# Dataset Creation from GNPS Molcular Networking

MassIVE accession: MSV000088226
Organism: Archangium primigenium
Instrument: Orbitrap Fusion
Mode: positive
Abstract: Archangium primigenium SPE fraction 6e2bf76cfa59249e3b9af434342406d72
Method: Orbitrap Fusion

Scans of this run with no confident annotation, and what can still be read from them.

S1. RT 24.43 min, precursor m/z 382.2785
- top: 87.0437 [C4H7O2+]
- high: 59.0490 [C3H7O+]
- mid: 57.0698 [C4H9+]; 89.0594 [C4H9O2+]; 101.0594 [C5H9O2+]; 117.0906 [C6H13O2+]; 133.0857; 171.1374 [C10H19O2+]
- low: 73.0282; 85.1009; 90.0628; 109.1008; 115.0748; 143.1063; 195.1219; 196.1252
Assignment: Likely formula C18H36O7 ([M+NH4]+, ion C18H40NO7+).

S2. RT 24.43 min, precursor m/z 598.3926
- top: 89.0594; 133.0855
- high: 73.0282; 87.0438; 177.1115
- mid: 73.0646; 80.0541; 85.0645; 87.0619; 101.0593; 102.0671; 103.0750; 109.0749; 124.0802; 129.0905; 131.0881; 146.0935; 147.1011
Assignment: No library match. Tentative formulas, best first: C32H56NO9+ (score 0.58, explains 77%). Under C32H56NO9+: main product ions: 147.1011 C7H15O3+, 129.0905 C7H13O2+, 103.0750 C5H11O2+, 101.0593 C5H9O2+, 87.0438 C4H7O2+, 85.0645 C5H9O+, 73.0646 C4H9O+, 73.0282 C3H5O2+.

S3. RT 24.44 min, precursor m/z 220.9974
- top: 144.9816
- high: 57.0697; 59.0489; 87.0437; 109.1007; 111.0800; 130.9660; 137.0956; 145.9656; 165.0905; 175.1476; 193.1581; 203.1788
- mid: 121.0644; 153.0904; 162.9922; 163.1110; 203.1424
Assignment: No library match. Formula: undetermined. Mass differences fit C2H5NO2 to 145.9656.

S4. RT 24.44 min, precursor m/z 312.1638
- top: 73.0281 [C3H5O2+]
- high: 89.0594 [C4H9O2+]; 133.0854; 239.1481 [C10H23O6+ loss of C2H3NO2]; 248.8997
- mid: 59.0490 [C3H7O+]; 87.0438 [C4H7O2+]; 91.0538 [C7H7+]; 98.9839; 101.0594 [C5H9O2+]; 109.1009 [C8H13+]; 149.0229 [C8H5O3+]; 177.1113 [C8H17O4+]; 191.1425; 220.9052; 230.8888; 266.1283; 266.9104
Assignment: Likely formula C12H22O8 ([M+NH4]+, ion C12H26NO8+).
Chance of each structure for C12H22O8 [M+NH4]+: O=COCCOCCOCCOCCOCCOC=O (in silico): 0.14 | O=C(O)CCOCCOCCOCCOCCC(=O)O: 0.07 | other: 0.79

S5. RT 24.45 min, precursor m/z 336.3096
- top: 89.0594; 151.0960 [C6H15O4+]
- high: 57.0697 [C4H9+]; 59.0489 [C3H7O+]; 71.0853 [C5H11+]; 85.1009 [C6H13+]; 87.0437 [C4H7O2+]; 133.0855
- mid: 90.0628; 107.0698 [C4H11O3+]; 319.2831 [C18H39O4+ loss of NH3]
- low: 99.1166; 101.0593; 113.1319; 117.0907; 152.0995
Assignment: Tentatively Triethylene Glycol Monododecyl Ether, CCCCCCCCCCCCOCCOCCOCCO or a related isomer (C18H38O4, [M+NH4]+). Class: Organooxygen compounds.
Chance of each structure for C18H38O4 [M+NH4]+: Triethylene Glycol Monododecyl Ether, CCCCCCCCCCCCOCCOCCOCCO: 0.50 | other: 0.50

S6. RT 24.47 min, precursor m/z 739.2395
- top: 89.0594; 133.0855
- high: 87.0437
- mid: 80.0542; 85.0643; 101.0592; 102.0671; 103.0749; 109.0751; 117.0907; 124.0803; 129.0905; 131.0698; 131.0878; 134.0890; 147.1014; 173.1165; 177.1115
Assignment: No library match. Tentative formulas, best first: C32H44NaO18+ (score 0.39, explains 80%); C34H43O18+ (score 0.30, explains 80%). Fragments with one fitting formula: 147.1014 C7H15O3+, 131.0698 C6H11O3+, 129.0905 C7H13O2+, 103.0749 C5H11O2+, 101.0592 C5H9O2+, 89.0594 C4H9O2+, 87.0437 C4H7O2+, 85.0643 C5H9O+.

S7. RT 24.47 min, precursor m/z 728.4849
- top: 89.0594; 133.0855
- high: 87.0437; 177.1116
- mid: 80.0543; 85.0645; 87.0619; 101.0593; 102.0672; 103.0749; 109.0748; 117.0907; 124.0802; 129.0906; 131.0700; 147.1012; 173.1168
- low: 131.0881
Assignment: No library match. Formula: undetermined. Fragments with one fitting formula: 147.1012 C7H15O3+, 129.0906 C7H13O2+, 103.0749 C5H11O2+, 101.0593 C5H9O2+, 89.0594 C4H9O2+, 87.0437 C4H7O2+, 85.0645 C5H9O+.

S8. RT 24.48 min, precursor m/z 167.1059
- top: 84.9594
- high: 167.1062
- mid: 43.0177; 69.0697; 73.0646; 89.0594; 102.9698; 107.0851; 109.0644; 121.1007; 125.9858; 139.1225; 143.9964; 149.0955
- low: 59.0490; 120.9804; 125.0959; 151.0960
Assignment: Best ion formula, uncertain: C10H15O2+. Much of the strong signal is not assigned to this ion.

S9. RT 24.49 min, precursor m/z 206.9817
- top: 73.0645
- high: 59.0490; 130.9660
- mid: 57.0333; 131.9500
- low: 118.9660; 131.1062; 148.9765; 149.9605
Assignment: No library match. Formula: undetermined.

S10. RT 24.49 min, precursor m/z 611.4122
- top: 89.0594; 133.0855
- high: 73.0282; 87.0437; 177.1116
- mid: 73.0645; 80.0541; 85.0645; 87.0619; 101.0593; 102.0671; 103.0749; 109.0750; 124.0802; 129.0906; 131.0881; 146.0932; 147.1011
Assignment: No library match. Tentative formulas, best first: C34H59O9+ (score 0.23, explains 80%). Fragments with one fitting formula: 147.1011 C7H15O3+, 129.0906 C7H13O2+, 103.0749 C5H11O2+, 101.0593 C5H9O2+, 89.0594 C4H9O2+, 87.0437 C4H7O2+, 85.0645 C5H9O+, 73.0645 C4H9O+, 73.0282 C3H5O2+.

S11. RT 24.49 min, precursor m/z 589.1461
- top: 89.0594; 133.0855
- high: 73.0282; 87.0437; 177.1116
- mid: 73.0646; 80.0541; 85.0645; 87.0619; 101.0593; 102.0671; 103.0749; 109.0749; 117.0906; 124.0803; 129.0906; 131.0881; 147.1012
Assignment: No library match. Tentative formulas, best first: C35H25O9+ (score 0.15, explains 77%). Fragments with one fitting formula: 147.1012 C7H15O3+, 129.0906 C7H13O2+, 117.0906 C6H13O2+, 103.0749 C5H11O2+, 101.0593 C5H9O2+, 89.0594 C4H9O2+, 87.0437 C4H7O2+, 85.0645 C5H9O+, 73.0646 C4H9O+, 73.0282 C3H5O2+.

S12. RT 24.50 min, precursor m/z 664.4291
- top: 89.0593 [C4H9O2+]; 133.0854
- high: 73.0281 [C3H5O2+]; 87.0437 [C4H7O2+]; 177.1115 [C8H17O4+]
- mid: 73.0645 [C4H9O+]; 80.0541; 85.0644 [C5H9O+]; 87.0619; 101.0593 [C5H9O2+]; 102.0670; 103.0748 [C5H11O2+]; 109.0749; 124.0801; 129.0905 [C7H13O2+]; 131.0880 [C7H15S+]; 146.0933; 147.1010 [C7H15O3+]
Assignment: Best ion formula, uncertain: C30H66NO12S+. The call may need more than this one scan.
Chance of each structure for C30H62O12S [M+NH4]+: CCCCCCCCCCCCCCOCCOCCOCCOCCOCCOCCOCCOCCOS(=O)(=O)O: 0.36 | other: 0.64

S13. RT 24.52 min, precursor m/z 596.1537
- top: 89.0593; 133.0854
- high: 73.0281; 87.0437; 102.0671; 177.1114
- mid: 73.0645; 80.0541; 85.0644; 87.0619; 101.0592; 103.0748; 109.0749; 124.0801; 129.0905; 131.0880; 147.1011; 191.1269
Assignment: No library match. Tentative formulas, best first: C33H26NO10+ (score 0.24, explains 80%); C23H35NO13PS+ (score 0.08, explains 84%). Fragments with one fitting formula: 147.1011 C7H15O3+, 129.0905 C7H13O2+, 103.0748 C5H11O2+, 101.0592 C5H9O2+, 89.0593 C4H9O2+, 87.0437 C4H7O2+, 85.0644 C5H9O+, 73.0645 C4H9O+, 73.0281 C3H5O2+.

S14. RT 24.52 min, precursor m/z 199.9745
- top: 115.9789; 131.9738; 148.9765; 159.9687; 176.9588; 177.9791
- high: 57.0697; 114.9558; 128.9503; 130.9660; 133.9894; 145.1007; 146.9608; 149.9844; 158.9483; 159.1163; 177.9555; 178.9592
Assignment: Reads as inorganic or metal-containing ion.

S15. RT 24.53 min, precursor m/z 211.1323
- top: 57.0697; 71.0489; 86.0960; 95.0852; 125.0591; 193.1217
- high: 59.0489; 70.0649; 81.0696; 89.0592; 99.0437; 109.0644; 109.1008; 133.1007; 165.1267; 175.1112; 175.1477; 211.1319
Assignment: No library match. Formula: undetermined. Mass differences fit H2O to 193.1217, 2 H2O to 175.1112, CH2O2 to 165.1267. Fragments with one fitting formula: 165.1267 C11H17O+, 125.0591 C7H9O2+, 109.1008 C8H13+, 109.0644 C7H9O+, 99.0437 C5H7O2+, 95.0852 C7H11+, 89.0592 C4H9O2+, 86.0960 C5H12N+, 81.0696 C6H9+, 71.0489 C4H7O+, 59.0489 C3H7O+, 57.0697 C4H9+.

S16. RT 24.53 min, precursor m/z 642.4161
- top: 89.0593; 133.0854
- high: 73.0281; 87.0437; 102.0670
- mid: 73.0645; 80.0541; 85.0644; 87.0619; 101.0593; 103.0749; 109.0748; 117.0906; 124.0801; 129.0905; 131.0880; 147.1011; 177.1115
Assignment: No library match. Formula: undetermined. Fragments with one fitting formula: 147.1011 C7H15O3+, 129.0905 C7H13O2+, 103.0749 C5H11O2+, 101.0593 C5H9O2+, 89.0593 C4H9O2+, 87.0437 C4H7O2+, 85.0644 C5H9O+, 73.0645 C4H9O+, 73.0281 C3H5O2+.

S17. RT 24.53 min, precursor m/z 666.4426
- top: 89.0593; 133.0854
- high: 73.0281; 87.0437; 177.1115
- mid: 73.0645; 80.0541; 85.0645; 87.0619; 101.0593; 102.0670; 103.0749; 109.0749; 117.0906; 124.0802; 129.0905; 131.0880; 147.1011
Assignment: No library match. Formula: undetermined. Fragments with one fitting formula: 147.1011 C7H15O3+, 129.0905 C7H13O2+, 117.0906 C6H13O2+, 103.0749 C5H11O2+, 101.0593 C5H9O2+, 89.0593 C4H9O2+, 87.0437 C4H7O2+, 85.0645 C5H9O+, 73.0645 C4H9O+, 73.0281 C3H5O2+.

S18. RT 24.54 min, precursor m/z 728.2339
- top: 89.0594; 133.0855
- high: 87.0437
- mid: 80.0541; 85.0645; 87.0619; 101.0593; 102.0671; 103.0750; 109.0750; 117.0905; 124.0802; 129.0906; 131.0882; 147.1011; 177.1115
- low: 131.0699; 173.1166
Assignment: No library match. Formula: undetermined. Fragments with one fitting formula: 147.1011 C7H15O3+, 129.0906 C7H13O2+, 117.0905 C6H13O2+, 103.0750 C5H11O2+, 101.0593 C5H9O2+, 89.0594 C4H9O2+, 87.0437 C4H7O2+, 85.0645 C5H9O+.

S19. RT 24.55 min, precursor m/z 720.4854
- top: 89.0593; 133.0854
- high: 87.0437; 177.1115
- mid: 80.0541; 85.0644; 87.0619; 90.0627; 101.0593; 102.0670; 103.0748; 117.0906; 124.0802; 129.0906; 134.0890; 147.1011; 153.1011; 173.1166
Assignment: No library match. Tentative formulas, best first: C37H70NO12+ (score 0.28, explains 76%). Fragments with one fitting formula: 147.1011 C7H15O3+, 129.0906 C7H13O2+, 117.0906 C6H13O2+, 103.0748 C5H11O2+, 101.0593 C5H9O2+, 89.0593 C4H9O2+, 87.0437 C4H7O2+, 85.0644 C5H9O+.

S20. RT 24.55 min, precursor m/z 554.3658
- top: 89.0593; 133.0854
- high: 59.0489 [C3H7O+]; 73.0281 [C3H5O2+]; 87.0437 [C4H7O2+]; 177.1115
- mid: 73.0645 [C4H9O+]; 80.0541; 85.0645 [C5H9O+]; 87.0619; 101.0593 [C5H9O2+]; 102.0671; 103.0750 [C5H11O2+]; 109.0748; 124.0802; 129.0906 [C7H13O2+]; 131.0881; 147.1011 [C7H15O3+]
Assignment: Best ion formula, uncertain: C30H52NO8+.

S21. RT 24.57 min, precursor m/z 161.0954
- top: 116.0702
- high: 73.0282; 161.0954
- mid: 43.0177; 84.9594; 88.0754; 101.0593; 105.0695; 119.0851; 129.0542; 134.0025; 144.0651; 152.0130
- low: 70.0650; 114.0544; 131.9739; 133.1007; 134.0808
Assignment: Best ion formula, uncertain: C11H13O+. The call may need more than this one scan. Much of the strong signal is not assigned to this ion.

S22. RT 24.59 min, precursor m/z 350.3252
- top: 101.0593 [C5H9O2+]; 227.1999
- high: 57.0697 [C4H9+]; 71.0853 [C5H11+]; 87.0437 [C4H7O2+]; 89.0593; 151.0959 [C6H15O4+]
- mid: 59.0489 [C3H7O+]; 85.1009 [C6H13+]; 133.0855; 199.1689; 228.2032
- low: 73.0282; 74.0963; 95.0853; 99.1165; 117.0906
Assignment: Likely formula C19H40O4 ([M+NH4]+, ion C19H44NO4+). Class: Organooxygen compounds.
Chance of each structure for C19H40O4 [M+NH4]+: 2-[2-(2-tridecoxyethoxy)ethoxy]ethanol, CCCCCCCCCCCCCOCCOCCOCCO: 0.45 | 2-[2-[2-(11-methyldodecoxy)ethoxy]ethoxy]ethanol, CC(C)CCCCCCCCCCOCCOCCOCCO: 0.05 | other: 0.50

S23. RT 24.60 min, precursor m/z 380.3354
- top: 89.0593; 133.0854
- high: 57.0697 [C4H9+]; 71.0852 [C5H11+]; 85.1008 [C6H13+]; 195.1220 [C8H19O5+]; 335.2783 [C18H39O5+ loss of C2H7N]
- mid: 59.0489 [C3H7O+]; 87.0437 [C4H7O2+]; 99.1163 [C7H15+]; 101.0593 [C5H9O2+]; 107.0699 [C4H11O3+]; 151.0960 [C6H15O4+]; 177.1116; 336.1620; 363.3074
- low: 73.0645; 81.0696
Assignment: Likely 3,6,9,12-Tetraoxatetracosan-1-ol, CCCCCCCCCCCCOCCOCCOCCOCCO or a close isomer (C20H42O5, [M+NH4]+). Class: Organooxygen compounds.
Chance of each structure for C20H42O5 [M+NH4]+: 3,6,9,12-Tetraoxatetracosan-1-ol, CCCCCCCCCCCCOCCOCCOCCOCCO: 0.78 | 2-[2-[2-[2-(5-methylundecoxy)ethoxy]ethoxy]ethoxy]ethanol, CCCCCCC(C)CCCCOCCOCCOCCOCCO: 0.05 | other: 0.17

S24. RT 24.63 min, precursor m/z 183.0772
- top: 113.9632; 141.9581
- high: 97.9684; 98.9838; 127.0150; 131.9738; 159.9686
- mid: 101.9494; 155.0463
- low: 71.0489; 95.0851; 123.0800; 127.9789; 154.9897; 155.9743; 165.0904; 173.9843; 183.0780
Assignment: Best ion formula, uncertain: C6H16O4P+. Much of the strong signal is not assigned to this ion.

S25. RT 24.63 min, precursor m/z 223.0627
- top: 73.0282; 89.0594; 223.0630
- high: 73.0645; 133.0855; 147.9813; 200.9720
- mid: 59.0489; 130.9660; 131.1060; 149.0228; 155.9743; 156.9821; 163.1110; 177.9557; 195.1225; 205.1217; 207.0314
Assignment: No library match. Formula: undetermined. Fragments with one fitting formula: 89.0594 C4H9O2+, 73.0645 C4H9O+, 73.0282 C3H5O2+, 59.0489 C3H7O+.
